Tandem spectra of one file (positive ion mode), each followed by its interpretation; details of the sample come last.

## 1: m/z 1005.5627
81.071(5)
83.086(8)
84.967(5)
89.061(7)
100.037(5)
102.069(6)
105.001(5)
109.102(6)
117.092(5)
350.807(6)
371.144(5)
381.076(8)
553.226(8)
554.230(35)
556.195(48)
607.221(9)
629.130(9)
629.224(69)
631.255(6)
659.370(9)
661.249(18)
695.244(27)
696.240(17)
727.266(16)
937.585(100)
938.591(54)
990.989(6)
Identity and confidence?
Fragments with one fitting formula: 109.102 C8H13+, 89.061 C4H9O2+, 83.086 C6H11+, 81.071 C6H9+. No formula scored well. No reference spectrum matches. It comes off at 396 s.

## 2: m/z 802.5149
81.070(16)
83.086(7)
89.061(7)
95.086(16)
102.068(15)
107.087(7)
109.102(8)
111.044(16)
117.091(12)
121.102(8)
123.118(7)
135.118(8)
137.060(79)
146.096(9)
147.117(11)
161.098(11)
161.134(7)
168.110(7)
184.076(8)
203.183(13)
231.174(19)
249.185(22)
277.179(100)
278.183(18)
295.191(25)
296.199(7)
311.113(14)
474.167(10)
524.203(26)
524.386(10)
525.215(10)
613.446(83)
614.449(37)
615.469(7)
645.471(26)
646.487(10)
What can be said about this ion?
Fragments with one fitting formula: 147.117 C11H15+, 146.096 C10H12N+, 95.086 C7H11+, 89.061 C4H9O2+, 83.086 C6H11+, 81.070 C6H9+. No formula scored well. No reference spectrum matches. It comes off at 374 s.

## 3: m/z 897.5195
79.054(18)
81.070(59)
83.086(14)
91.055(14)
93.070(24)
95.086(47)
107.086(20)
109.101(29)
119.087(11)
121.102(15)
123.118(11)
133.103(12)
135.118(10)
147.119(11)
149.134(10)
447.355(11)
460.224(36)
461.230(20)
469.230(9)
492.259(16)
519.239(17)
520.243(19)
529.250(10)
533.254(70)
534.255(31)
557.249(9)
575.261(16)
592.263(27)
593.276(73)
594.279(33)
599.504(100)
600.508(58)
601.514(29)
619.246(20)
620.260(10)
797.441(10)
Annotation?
Fragments with one fitting formula: 109.101 C8H13+, 107.086 C8H11+, 95.086 C7H11+, 93.070 C7H9+, 91.055 C7H7+, 83.086 C6H11+, 81.070 C6H9+, 79.054 C6H7+. No formula scored well. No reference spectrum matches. It comes off at 402 s.

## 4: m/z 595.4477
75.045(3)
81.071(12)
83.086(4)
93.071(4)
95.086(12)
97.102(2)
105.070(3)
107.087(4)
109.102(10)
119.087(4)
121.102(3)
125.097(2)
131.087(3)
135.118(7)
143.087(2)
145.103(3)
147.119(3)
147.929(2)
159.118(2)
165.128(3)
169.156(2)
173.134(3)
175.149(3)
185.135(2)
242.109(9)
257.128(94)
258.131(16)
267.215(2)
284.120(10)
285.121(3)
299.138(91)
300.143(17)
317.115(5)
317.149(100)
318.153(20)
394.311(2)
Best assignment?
Fragments with one fitting formula: 95.086 C7H11+, 81.071 C6H9+. No formula scored well. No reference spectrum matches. It comes off at 405 s.

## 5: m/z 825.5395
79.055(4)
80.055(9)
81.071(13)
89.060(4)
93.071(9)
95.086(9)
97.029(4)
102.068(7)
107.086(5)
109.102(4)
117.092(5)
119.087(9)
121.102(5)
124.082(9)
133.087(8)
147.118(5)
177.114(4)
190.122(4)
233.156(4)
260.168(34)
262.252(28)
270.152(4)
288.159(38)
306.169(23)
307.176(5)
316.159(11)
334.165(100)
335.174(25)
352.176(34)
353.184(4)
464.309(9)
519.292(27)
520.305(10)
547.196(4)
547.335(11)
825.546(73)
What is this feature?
Fragments with one fitting formula: 95.086 C7H11+, 93.071 C7H9+, 81.071 C6H9+. No formula scored well. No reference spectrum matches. It comes off at 390 s.

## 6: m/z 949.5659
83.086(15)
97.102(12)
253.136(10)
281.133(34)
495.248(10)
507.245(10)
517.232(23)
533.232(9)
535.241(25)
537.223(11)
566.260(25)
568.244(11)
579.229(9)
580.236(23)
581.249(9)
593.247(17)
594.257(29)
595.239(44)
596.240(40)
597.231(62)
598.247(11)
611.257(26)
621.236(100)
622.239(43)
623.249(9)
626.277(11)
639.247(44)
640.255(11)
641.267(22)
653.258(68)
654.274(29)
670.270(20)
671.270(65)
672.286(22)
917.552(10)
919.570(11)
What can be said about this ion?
Fragments with one fitting formula: 97.102 C7H13+, 83.086 C6H11+. No formula scored well. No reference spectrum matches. It comes off at 367 s.

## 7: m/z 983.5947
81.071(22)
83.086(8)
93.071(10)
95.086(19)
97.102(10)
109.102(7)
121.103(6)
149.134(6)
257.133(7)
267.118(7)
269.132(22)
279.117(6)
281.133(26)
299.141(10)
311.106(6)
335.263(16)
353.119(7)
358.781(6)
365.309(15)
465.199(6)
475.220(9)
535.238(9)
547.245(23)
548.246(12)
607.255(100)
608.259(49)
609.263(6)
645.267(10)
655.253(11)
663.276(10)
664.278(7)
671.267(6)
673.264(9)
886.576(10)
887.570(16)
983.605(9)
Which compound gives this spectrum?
Fragments with one fitting formula: 109.102 C8H13+, 97.102 C7H13+, 95.086 C7H11+, 93.071 C7H9+, 83.086 C6H11+, 81.071 C6H9+. No formula scored well. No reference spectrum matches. It comes off at 390 s.

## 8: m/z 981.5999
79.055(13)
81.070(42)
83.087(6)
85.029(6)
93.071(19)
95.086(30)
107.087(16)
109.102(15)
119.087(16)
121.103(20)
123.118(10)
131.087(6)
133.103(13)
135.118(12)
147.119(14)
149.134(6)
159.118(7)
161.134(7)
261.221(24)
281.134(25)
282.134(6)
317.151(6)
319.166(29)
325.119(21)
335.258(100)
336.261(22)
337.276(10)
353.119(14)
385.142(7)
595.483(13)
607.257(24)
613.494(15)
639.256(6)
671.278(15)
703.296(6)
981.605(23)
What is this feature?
Fragments with one fitting formula: 123.118 C9H15+, 95.086 C7H11+, 93.071 C7H9+, 85.029 C4H5O2+, 81.070 C6H9+, 79.055 C6H7+. No formula scored well. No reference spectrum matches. It comes off at 360 s.

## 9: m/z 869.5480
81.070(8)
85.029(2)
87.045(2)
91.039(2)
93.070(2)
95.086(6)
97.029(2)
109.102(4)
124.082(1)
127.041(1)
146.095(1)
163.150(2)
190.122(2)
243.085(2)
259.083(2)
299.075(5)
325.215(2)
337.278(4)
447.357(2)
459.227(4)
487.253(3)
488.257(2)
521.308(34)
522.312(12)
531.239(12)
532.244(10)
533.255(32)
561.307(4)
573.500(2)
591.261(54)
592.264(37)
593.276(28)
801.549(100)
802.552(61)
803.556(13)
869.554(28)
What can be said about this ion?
Fragments with one fitting formula: 95.086 C7H11+, 81.070 C6H9+. No formula scored well. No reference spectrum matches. It comes off at 404 s.

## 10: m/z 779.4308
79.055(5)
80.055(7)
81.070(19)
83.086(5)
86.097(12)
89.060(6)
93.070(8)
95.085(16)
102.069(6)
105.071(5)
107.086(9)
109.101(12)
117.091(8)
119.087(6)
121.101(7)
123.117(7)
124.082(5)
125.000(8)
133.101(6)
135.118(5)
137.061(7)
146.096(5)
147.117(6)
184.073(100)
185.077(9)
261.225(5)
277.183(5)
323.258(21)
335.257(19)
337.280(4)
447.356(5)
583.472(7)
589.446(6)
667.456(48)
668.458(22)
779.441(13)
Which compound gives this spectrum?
Fragments with one fitting formula: 147.117 C11H15+, 133.101 C10H13+, 123.117 C9H15+, 109.101 C8H13+, 107.086 C8H11+, 95.085 C7H11+, 93.070 C7H9+, 89.060 C4H9O2+, 86.097 C5H12N+, 81.070 C6H9+. No formula scored well. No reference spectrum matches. It comes off at 377 s.

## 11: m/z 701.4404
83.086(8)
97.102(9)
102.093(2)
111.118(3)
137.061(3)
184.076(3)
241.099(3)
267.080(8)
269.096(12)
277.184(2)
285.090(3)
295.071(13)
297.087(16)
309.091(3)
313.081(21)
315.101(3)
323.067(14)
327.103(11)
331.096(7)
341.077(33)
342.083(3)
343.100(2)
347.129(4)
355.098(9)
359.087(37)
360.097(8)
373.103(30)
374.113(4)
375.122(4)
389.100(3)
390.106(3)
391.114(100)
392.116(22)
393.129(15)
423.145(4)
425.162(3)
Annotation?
Fragments with one fitting formula: 97.102 C7H13+, 83.086 C6H11+. No formula scored well. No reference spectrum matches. It comes off at 359 s.

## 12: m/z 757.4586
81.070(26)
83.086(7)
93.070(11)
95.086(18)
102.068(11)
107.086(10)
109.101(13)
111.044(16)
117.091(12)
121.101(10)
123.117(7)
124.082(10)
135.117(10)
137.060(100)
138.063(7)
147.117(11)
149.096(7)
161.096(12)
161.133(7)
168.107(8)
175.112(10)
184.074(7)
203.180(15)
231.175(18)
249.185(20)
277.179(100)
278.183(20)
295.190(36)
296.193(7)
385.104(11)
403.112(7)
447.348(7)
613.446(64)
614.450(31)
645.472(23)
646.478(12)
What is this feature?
Fragments with one fitting formula: 161.133 C12H17+, 147.117 C11H15+, 135.117 C10H15+, 123.117 C9H15+, 117.091 C6H13O2+, 111.044 C6H7O2+, 109.101 C8H13+, 107.086 C8H11+, 95.086 C7H11+, 93.070 C7H9+, 83.086 C6H11+, 81.070 C6H9+. No formula scored well. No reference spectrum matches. It comes off at 362 s.

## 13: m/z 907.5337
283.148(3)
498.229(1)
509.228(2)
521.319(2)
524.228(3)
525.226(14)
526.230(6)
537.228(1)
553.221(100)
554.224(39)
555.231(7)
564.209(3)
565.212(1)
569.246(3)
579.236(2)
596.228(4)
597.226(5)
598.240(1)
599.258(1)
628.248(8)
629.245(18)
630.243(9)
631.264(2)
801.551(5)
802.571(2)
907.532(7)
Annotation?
Ion formula probably C55H72N4NaO6+. Estimated probability 0.51. It comes off at 404 s.
Possible structures for C55H72N4O6 [M+Na]+ (probability): Pheophytin-b, C=Cc1c(C)c2cc3nc(c4c5[nH]c(cc6nc(cc1[nH]2)C(C=O)=C6CC)c(C)c5C(=O)C4C(=O)OC)C(CCC(=O)OCC=C(C)CCCC(C)CCCC(C)CCCC(C)C)C3C 0.13; none of these 0.87
Fragment ions: 555.231 C36H31N2O4+; 907.532 precursor

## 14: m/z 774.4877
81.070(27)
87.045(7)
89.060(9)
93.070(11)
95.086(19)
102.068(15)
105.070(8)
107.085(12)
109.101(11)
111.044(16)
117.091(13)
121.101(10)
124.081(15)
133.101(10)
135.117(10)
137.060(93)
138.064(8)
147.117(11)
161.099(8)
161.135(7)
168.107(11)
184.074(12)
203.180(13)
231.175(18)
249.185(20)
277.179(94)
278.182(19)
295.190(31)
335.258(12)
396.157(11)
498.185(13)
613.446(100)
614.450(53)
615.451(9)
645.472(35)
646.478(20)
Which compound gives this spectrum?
Fragments with one fitting formula: 147.117 C11H15+, 135.117 C10H15+, 133.101 C10H13+, 117.091 C6H13O2+, 111.044 C6H7O2+, 109.101 C8H13+, 107.085 C8H11+, 105.070 C8H9+, 95.086 C7H11+, 93.070 C7H9+, 89.060 C4H9O2+, 81.070 C6H9+. No formula scored well. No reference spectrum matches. It comes off at 375 s.

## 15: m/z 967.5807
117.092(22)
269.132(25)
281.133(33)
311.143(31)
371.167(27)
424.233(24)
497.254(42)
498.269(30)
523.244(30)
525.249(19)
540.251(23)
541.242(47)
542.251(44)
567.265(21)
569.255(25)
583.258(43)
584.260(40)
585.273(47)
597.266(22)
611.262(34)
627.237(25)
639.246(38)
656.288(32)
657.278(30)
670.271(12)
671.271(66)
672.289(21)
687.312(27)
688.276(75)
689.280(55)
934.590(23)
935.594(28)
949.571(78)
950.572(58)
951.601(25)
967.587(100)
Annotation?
Precursor loses H2O to 949.571. No formula scored well. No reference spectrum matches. It comes off at 395 s.

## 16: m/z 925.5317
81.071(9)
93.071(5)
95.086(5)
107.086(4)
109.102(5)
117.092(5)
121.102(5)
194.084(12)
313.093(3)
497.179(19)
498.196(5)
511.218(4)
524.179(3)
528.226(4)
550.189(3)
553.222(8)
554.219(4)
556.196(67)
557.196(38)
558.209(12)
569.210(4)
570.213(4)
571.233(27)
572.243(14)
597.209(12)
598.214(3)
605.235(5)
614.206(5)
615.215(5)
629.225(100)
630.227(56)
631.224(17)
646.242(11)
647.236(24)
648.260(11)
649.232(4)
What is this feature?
Fragments with one fitting formula: 93.071 C7H9+, 81.071 C6H9+. No formula scored well. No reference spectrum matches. It comes off at 383 s.

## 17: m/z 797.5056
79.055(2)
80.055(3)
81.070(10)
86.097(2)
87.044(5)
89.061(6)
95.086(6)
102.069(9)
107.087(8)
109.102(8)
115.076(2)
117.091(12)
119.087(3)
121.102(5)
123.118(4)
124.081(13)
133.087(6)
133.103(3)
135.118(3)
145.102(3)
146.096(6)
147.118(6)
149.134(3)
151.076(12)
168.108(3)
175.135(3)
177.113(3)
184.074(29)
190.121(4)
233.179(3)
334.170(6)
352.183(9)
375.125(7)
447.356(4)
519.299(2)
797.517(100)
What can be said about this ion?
Fragments with one fitting formula: 146.096 C10H12N+, 117.091 C6H13O2+, 115.076 C6H11O2+, 95.086 C7H11+, 89.061 C4H9O2+, 87.044 C4H7O2+, 86.097 C5H12N+, 81.070 C6H9+, 79.055 C6H7+. Often a marker: 89.061 (polyethylene glycol unit); isomers are possible. No formula scored well. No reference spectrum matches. It comes off at 366 s.

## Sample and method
Source: Zea mays
Instrument: Q-Exactive
Study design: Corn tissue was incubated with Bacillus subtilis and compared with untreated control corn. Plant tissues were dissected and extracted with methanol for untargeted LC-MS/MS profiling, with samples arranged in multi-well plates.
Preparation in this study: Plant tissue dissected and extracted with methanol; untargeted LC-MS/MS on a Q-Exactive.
Material: corn plant tissue
Treatment: untreated control
Extract: methanol
Data set: Corn-Bacillus Interaction V
